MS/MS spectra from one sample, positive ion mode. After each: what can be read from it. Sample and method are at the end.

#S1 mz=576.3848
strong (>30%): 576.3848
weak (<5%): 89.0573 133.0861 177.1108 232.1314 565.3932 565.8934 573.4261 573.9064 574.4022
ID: Small ions: 133.0861 C6H13O3+. Possible markers: 133.0861 (polyethylene glycol unit). Formula: undetermined. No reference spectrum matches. RT = 8.0 min

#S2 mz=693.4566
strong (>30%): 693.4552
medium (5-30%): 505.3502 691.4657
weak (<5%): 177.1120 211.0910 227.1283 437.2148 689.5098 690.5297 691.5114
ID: The ion is C37H66NaO10+. A better scan would help confirm this. RT = 8.0 min

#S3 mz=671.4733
strong (>30%): 171.1010 [C9H15O3+] 227.1285 397.2227 [C21H33O7+] 415.2326 [C21H35O8+] 483.3653 [C28H51O6+] 653.4634 [C37H65O9+]
medium (5-30%): 125.0957 [C8H13O+] 416.2356 484.3712 654.4647
ID: The ion is C37H67O10+. (p = 0.99). RT = 8.0 min

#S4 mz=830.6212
strong (>30%): 311.2943 [C20H39O2+] 830.6204 [precursor]
medium (5-30%): 133.0861 [C6H13O3+] 312.2980 827.5259
weak (<5%): 89.0569 177.1128 [C8H17O4+] 551.3065 813.5887 828.5540
ID: Tentatively CCCCCCCCCCCCCCCCCC(=O)OCCOCCOCCOCCOCCOCCOCCOCCOCCOCCOCCOCCO or a related isomer (C42H84O14, [M+NH4]+). (p = 0.51). RT = 7.8 min.
Candidates for C42H84O14 [M+NH4]+, with the chance of each: CCCCCCCCCCCCCCCCCC(=O)OCCOCCOCCOCCOCCOCCOCCOCCOCCOCCOCCOCCO (51%) | CCCCCCCCC(CCCCCCCC)C(=O)OCCOCCOCCOCCOCCOCCOCCOCCOCCOCCOCCOCCO (5%) | not listed (44%)

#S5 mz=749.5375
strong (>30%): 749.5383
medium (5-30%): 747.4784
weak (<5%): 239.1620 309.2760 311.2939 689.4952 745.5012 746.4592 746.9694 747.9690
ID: Tentative composition C38H78NaO12+. Another ion of the same compound would help confirm this. RT = 7.7 min

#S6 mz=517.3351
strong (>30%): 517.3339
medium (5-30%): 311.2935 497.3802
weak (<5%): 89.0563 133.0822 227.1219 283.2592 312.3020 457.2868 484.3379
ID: Tentative composition C27H49O9+. A better scan would help confirm this. RT = 7.8 min

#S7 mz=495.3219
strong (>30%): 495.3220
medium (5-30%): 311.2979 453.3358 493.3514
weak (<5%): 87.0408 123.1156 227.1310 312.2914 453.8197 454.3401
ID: Formula: undetermined. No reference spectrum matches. RT = 7.8 min

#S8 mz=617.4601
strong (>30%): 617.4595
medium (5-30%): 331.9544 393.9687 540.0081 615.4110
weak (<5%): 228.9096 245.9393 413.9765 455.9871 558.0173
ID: Tentative composition C32H66NaO9+. Another ion of the same compound would help confirm this. RT = 7.7 min

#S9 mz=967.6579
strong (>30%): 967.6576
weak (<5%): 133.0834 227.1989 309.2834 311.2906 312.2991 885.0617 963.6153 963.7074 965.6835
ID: Tentative composition C48H96NaO17+. Another ion of the same compound would help confirm this. RT = 7.8 min

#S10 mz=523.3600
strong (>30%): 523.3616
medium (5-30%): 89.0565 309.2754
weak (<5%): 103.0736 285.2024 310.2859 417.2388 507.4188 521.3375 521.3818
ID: Tentative composition C28H52NaO7+. A better scan would help confirm this. RT = 7.6 min

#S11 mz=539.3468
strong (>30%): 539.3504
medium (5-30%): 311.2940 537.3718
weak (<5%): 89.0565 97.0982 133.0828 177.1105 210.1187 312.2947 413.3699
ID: Formula: undetermined. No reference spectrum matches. RT = 7.7 min

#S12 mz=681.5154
strong (>30%): 311.2948 [C20H39O2+]
medium (5-30%): 133.0850 [C6H13O3+] 312.2977 679.4392 681.5152 [precursor]
weak (<5%): 89.0581 177.1122 221.1400 313.3051 443.3755
ID: Likely formula C36H72O11 ([M+H]+, ion C36H73O11+). A better scan would help confirm this. (p = 0.77). RT = 7.9 min.
Candidates for C36H72O11 [M+H]+, with the chance of each: CCCCCCCCCCCCCCCCCC(=O)OCCOCCOCCOCCOCCOCCOCCOCCOCCO (28%) | not listed (72%)

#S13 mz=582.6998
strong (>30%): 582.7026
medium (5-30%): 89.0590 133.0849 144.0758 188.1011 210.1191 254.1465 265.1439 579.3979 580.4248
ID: Small ions: 144.0758 C5H10N3O2+, 89.0590 C4H9O2+. Possible markers: 89.0590 (polyethylene glycol unit). Formula: undetermined. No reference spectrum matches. RT = 7.8 min

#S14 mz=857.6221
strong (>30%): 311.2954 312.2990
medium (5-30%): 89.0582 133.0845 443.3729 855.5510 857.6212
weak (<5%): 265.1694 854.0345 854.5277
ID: Tentative composition C44H89O15+. Another ion of the same compound would help confirm this. RT = 7.8 min

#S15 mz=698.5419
strong (>30%): 311.2948 [C20H39O2+] 698.5414 [precursor]
medium (5-30%): 89.0587 [C4H9O2+] 133.0849 [C6H13O3+] 312.2979 419.2248 681.5166 [C36H73O11+]
weak (<5%): 177.1114 682.5207 695.4603
ID: Likely CCCCCCCCCCCCCCCCCC(=O)OCCOCCOCCOCCOCCOCCOCCOCCOCCO or a close isomer (C36H72O11, [M+NH4]+). (p = 0.70). RT = 7.9 min.
Candidates for C36H72O11 [M+NH4]+, with the chance of each: CCCCCCCCCCCCCCCCCC(=O)OCCOCCOCCOCCOCCOCCOCCOCCOCCO (70%) | not listed (30%)

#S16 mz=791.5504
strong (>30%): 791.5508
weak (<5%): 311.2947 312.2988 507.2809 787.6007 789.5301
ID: Tentative composition C40H80NaO13+. Another ion of the same compound would help confirm this. RT = 7.8 min

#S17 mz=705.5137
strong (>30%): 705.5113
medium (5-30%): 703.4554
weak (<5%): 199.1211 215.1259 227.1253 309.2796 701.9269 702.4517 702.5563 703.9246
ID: Formula: undetermined. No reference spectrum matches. RT = 7.7 min

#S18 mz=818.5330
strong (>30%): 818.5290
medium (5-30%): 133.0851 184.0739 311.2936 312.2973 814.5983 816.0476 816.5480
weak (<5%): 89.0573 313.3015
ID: Tentative composition C46H77NO9P+. A better scan would help confirm this. RT = 7.8 min

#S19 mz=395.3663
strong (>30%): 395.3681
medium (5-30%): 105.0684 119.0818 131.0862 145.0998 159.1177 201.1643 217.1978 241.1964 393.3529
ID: Tentative composition C29H47+. RT = 7.7 min

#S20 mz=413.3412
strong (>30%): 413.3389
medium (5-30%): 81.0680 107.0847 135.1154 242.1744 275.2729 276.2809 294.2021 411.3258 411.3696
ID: Tentative composition C28H45O2+. RT = 7.8 min

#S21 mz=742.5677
strong (>30%): 311.2944 [C20H39O2+] 742.5698 [precursor]
medium (5-30%): 89.0579 133.0842 177.1114 [C8H17O4+] 312.2984 483.3612 681.5148 [C36H73O11+] 725.5433
weak (<5%): 739.5330
ID: Tentative composition C38H80NO12+. Another ion of the same compound would help confirm this. (p = 0.75). RT = 7.9 min

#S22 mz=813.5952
strong (>30%): 311.2941 [C20H39O2+]
medium (5-30%): 133.0849 [C6H13O3+] 184.0739 312.2971 813.5880 [precursor]
weak (<5%): 89.0582 309.2780 313.2999 811.0352 811.5350
ID: Tentatively CCCCCCCCCCCCCCCCCC(=O)OCCOCCOCCOCCOCCOCCOCCOCCOCCOCCOCCOCCO or a related isomer (C42H84O14, [M+H]+). A better scan would help confirm this. (p = 0.54). RT = 7.8 min.
Candidates for C42H84O14 [M+H]+, with the chance of each: CCCCCCCCCCCCCCCCCC(=O)OCCOCCOCCOCCOCCOCCOCCOCCOCCOCCOCCOCCO (54%) | CCCCCCCCC(CCCCCCCC)C(=O)OCCOCCOCCOCCOCCOCCOCCOCCOCCOCCOCCOCCO (3%) | not listed (43%)

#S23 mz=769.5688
strong (>30%): 311.2949 [C20H39O2+]
medium (5-30%): 89.0570 133.0847 [C6H13O3+] 312.2984 769.5680 [precursor]
weak (<5%): 177.1104 221.1389 309.2787 313.3019 766.4960
ID: Likely formula C40H80O13 ([M+H]+, ion C40H81O13+). A better scan would help confirm this. (p = 0.81). RT = 7.9 min.
Candidates for C40H80O13 [M+H]+, with the chance of each: CCCCCCCCCCCCCCCCCC(=O)OCCOCCOCCOCCOCCOCCOCCOCCOCCOCCOCCO (38%) | not listed (62%)

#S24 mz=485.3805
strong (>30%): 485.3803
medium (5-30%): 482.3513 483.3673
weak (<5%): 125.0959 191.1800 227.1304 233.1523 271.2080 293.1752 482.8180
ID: Tentative composition C26H54NaO6+. A better scan would help confirm this. RT = 7.6 min

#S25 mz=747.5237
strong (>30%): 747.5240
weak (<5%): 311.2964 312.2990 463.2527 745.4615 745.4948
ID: Tentative composition C38H76NaO12+. A better scan would help confirm this. RT = 7.9 min

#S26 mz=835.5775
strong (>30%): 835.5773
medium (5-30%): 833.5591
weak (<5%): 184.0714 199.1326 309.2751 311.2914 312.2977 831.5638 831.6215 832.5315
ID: Tentative composition C42H84NaO14+. Another ion of the same compound would help confirm this. RT = 7.8 min

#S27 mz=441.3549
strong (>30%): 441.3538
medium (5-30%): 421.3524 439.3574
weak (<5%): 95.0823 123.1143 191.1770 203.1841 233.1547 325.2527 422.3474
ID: Formula: undetermined. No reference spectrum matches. RT = 7.7 min

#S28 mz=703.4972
strong (>30%): 703.4969 [precursor]
weak (<5%): 311.2939 [C20H39O2+] 312.2962 419.2240 [C18H36NaO9+]
ID: Tentatively CCCCCCCCCCCCCCCCCC(=O)OCCOCCOCCOCCOCCOCCOCCOCCOCCO or a related isomer (C36H72O11, [M+Na]+). (p = 0.51). RT = 7.9 min.
Candidates for C36H72O11 [M+Na]+, with the chance of each: CCCCCCCCCCCCCCCCCC(=O)OCCOCCOCCOCCOCCOCCOCCOCCOCCO (51%) | not listed (49%)

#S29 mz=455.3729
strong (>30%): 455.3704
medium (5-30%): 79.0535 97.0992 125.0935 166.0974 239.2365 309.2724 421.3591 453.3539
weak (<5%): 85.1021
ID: Tentative composition C27H51O5+. Another ion of the same compound would help confirm this. RT = 7.6 min

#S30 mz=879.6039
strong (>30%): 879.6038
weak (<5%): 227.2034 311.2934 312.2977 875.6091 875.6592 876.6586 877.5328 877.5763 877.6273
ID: Tentative composition C44H88NaO15+. Another ion of the same compound would help confirm this. RT = 7.8 min

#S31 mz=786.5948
strong (>30%): 311.2948 [C20H39O2+] 786.5941 [precursor]
medium (5-30%): 89.0566 133.0836 312.2966 507.2719 769.5668 [C40H81O13+]
weak (<5%): 309.2782 [C20H37O2+] 782.4891 783.5218
ID: Tentative composition C40H84NO13+. Another ion of the same compound would help confirm this. (p = 0.79). RT = 7.9 min

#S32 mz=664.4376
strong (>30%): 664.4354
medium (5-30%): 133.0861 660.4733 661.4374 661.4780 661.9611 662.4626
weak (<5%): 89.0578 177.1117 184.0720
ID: Small ions: 133.0861 C6H13O3+. Possible markers: 133.0861 (polyethylene glycol unit). Formula: undetermined. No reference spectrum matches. RT = 8.0 min

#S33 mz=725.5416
strong (>30%): 311.2948 [C20H39O2+]
medium (5-30%): 133.0841 312.2981 725.5417 [precursor]
weak (<5%): 89.0578 177.1125 265.1641 313.3035 443.3698 723.4699
ID: Tentative composition C38H77O12+. Another ion of the same compound would help confirm this. (p = 0.77). RT = 7.9 min

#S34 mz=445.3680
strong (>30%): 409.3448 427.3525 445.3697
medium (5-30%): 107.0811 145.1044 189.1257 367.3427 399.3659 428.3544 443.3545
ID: Small ions: 107.0811 C3H11N2O2+. Formula: undetermined. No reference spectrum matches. RT = 7.6 min
